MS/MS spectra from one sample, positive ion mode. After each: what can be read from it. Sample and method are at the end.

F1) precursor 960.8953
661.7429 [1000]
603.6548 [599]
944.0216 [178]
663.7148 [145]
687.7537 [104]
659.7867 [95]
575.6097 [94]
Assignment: Ion formula probably C61H118NO6+. RT 30.3 min.

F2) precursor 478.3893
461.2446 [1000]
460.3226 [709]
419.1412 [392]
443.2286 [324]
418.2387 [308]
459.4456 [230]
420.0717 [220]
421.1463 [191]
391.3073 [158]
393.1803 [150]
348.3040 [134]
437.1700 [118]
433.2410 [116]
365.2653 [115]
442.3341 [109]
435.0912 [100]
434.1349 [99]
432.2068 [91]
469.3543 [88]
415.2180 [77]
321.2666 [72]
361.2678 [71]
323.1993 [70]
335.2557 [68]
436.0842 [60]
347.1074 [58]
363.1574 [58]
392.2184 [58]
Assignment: Ion formula probably C29H52NO4+. RT 29.7 min.

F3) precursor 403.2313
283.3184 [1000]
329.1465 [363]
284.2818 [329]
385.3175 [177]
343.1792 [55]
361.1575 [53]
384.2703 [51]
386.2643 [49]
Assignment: Ion formula probably C20H35O8+. This scan alone may not settle the call. RT 30.9 min.

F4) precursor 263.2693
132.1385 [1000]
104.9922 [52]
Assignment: Ion formula probably C14H35N2O2+. Confidence 0.74. RT 29.5 min.
Fragment ions: 132.1385 C7H18NO+ (C7H17NO lost)

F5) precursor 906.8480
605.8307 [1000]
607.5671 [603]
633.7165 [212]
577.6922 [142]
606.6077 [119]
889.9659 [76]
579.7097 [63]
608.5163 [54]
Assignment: Ion formula probably C57H112NO6+. RT 29.4 min.

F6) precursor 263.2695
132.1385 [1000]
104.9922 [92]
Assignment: Ion formula probably C14H35N2O2+. Confidence 0.74. RT 31.0 min.
Fragment ions: 132.1385 C7H18NO+ (C7H17NO lost)

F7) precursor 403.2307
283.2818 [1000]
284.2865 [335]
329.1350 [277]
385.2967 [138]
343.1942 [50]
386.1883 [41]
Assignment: Ion formula probably C20H35O8+. This scan alone may not settle the call. RT 30.0 min.

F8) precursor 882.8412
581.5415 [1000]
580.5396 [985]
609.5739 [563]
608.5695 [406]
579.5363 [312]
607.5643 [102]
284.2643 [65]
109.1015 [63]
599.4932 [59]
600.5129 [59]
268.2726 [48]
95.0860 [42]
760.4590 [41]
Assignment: Ion formula probably C55H110NO6+. What was isolated is the M+2 isotope of that ion. RT 29.5 min.

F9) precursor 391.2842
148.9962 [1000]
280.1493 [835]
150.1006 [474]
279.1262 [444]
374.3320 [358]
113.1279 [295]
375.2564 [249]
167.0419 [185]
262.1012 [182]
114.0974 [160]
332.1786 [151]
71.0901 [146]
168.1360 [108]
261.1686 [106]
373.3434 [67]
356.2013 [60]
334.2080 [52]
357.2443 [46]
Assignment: Ion formula C24H39O4+; adduct and structure open. This scan alone may not settle the call. Some main peaks are unassigned, so the spectrum may be mixed. RT 30.0 min.

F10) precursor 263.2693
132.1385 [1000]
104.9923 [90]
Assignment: Ion formula probably C14H35N2O2+. Confidence 0.74. RT 30.4 min.
Fragment ions: 132.1385 C7H18NO+ (C7H17NO lost)

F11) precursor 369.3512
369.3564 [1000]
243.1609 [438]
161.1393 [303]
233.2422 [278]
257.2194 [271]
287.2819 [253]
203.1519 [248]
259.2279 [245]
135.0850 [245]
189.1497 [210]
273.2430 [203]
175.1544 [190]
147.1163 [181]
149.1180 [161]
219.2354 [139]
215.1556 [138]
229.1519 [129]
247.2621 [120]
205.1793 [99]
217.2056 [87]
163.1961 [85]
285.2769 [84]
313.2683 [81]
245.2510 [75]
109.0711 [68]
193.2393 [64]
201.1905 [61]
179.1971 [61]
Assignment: Small ions: 161.1393 C6H17N4O+, 149.1180 C7H17O3+, 147.1163 C11H15+. No formula scored well. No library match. RT 29.4 min.

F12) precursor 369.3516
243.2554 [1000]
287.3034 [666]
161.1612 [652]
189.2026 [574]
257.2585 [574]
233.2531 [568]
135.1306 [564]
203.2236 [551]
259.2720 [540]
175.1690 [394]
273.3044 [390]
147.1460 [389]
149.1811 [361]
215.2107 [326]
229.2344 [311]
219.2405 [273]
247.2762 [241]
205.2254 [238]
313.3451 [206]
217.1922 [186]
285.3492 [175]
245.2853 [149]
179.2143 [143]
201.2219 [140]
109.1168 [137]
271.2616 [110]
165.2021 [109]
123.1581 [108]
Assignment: Ion formula probably C27H45+. This scan alone may not settle the call. Some main peaks are unassigned, so the spectrum may be mixed. RT 30.2 min.

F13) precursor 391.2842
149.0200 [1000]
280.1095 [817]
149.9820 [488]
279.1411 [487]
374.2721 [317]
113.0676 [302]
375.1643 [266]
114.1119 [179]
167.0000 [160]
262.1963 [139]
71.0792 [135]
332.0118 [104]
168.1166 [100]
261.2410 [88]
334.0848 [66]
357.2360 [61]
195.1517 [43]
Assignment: Ion formula C24H39O4+; adduct and structure open. This scan alone may not settle the call. Some main peaks are unassigned, so the spectrum may be mixed. RT 31.3 min.

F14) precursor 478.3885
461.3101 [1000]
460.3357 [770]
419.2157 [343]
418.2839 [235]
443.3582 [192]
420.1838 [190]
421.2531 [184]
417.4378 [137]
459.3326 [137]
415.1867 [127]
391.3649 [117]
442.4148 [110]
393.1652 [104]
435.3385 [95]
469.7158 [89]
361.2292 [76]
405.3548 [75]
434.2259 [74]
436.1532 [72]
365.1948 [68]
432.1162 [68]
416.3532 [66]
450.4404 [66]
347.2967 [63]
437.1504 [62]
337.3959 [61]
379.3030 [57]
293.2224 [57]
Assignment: Ion formula probably C29H52NO4+. This scan alone may not settle the call. RT 30.5 min.

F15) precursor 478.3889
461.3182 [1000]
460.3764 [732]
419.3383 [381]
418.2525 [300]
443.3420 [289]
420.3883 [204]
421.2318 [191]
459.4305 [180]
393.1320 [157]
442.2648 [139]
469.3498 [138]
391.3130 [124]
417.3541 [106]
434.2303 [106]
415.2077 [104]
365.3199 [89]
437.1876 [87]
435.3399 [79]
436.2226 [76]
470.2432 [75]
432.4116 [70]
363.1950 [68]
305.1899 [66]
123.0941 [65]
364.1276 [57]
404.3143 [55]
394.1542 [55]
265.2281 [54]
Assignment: Ion formula probably C29H52NO4+. RT 32.1 min.

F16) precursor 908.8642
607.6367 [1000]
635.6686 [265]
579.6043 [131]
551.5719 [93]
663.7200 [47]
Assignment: Ion formula probably C57H114NO6+. RT 30.3 min.
Fragment ions: 635.6686 C43H87O2+ | 607.6367 C41H83O2+

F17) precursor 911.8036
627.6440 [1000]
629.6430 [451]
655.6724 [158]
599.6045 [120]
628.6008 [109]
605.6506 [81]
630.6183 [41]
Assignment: Ion formula probably C59H107O6+. RT 29.4 min.
Fragment ions: 627.6440 C44H83O+

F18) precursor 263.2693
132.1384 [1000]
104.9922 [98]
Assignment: Ion formula probably C14H35N2O2+. Confidence 0.74. RT 31.8 min.
Fragment ions: 132.1384 C7H18NO+ (C7H17NO lost)

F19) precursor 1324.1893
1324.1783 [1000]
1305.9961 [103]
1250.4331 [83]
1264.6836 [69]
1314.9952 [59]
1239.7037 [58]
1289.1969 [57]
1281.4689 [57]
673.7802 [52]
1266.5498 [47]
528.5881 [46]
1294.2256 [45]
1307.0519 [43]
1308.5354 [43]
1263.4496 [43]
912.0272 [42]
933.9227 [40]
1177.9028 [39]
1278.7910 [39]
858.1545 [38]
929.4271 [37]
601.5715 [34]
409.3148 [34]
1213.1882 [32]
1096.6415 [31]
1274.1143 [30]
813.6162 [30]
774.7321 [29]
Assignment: Ion formula probably C90H156NaO4+. Another ion of the same compound would help confirm this. RT 29.4 min.

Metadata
Instrument: LTQ Velos ETD
Sample metadata: run type: pooled QC; method: LC-MS/MS lipidomics positive mode
Dataset: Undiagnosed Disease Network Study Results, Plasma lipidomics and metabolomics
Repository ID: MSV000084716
